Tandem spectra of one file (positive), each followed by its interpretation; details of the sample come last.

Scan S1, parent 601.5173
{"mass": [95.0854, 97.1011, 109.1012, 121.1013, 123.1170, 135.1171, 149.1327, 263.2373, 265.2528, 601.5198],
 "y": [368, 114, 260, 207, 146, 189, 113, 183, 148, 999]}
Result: Likely formula C39H70O5 ([M+H-H2O]+, ion C39H69O4+). Confidence 0.85. Retention time: 27.7 min.
Annotated peaks: 95.0854: C7H11+; 97.1011: C7H13+; 109.1012: C8H13+; 121.1013: C9H13+; 123.1170: C9H15+; 135.1171: C10H15+; 149.1327: C11H17+; 263.2373: C18H31O+; 265.2528: C18H33O+; 601.5198: C39H69O4+ precursor

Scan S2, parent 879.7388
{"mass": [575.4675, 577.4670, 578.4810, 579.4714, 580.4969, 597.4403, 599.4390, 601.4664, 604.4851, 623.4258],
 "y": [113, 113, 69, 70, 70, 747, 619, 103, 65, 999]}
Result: Composition C55H100NaO6+; not identified further. A better scan would help confirm this. Some main peaks are unassigned, so the spectrum may be mixed. Retention time: 27.7 min.

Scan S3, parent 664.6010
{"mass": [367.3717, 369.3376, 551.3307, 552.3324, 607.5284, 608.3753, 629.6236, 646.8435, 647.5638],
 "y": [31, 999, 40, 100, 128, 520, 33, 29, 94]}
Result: Tentative composition C45H78NO2+. A better scan would help confirm this. Retention time: 27.9 min.

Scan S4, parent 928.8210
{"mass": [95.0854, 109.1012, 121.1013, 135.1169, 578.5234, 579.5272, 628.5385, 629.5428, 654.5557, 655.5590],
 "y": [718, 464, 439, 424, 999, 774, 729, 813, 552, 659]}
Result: Composition C59H108NO6+; not identified further. What was isolated is the M+2 isotope of that ion. Retention time: 27.9 min.

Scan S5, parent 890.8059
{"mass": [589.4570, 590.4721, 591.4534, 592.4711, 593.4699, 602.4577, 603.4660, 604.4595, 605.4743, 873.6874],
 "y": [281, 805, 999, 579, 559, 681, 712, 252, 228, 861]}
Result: Tentative composition C56H106NO6+. What was isolated is the M+2 isotope of that ion. Retention time: 27.9 min.

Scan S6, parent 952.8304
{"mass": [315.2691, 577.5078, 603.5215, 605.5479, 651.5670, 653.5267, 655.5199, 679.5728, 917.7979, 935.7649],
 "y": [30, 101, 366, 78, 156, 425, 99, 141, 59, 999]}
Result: Composition C61H110NO6+; not identified further. A better scan would help confirm this. Some main peaks are unassigned, so the spectrum may be mixed. Retention time: 27.9 min.

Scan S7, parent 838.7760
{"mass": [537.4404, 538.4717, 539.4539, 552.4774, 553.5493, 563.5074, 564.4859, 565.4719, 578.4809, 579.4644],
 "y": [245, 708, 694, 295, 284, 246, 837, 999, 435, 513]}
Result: Tentative composition C52H102NO6+. What was isolated is the M+2 isotope of that ion. Retention time: 28.0 min.

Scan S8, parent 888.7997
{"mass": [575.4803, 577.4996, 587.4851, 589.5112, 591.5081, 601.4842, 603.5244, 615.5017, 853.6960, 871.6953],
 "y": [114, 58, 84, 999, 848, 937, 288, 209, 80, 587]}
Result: Composition C56H106NO6+; not identified further. A better scan would help confirm this. Some main peaks are unassigned, so the spectrum may be mixed. Retention time: 28.0 min.

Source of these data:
Organism: Homo sapiens
Mass spectrometer: LTQ Velos ETD
Method: LC-MS/MS lipidomics positive mode
Material: blood plasma
Clinical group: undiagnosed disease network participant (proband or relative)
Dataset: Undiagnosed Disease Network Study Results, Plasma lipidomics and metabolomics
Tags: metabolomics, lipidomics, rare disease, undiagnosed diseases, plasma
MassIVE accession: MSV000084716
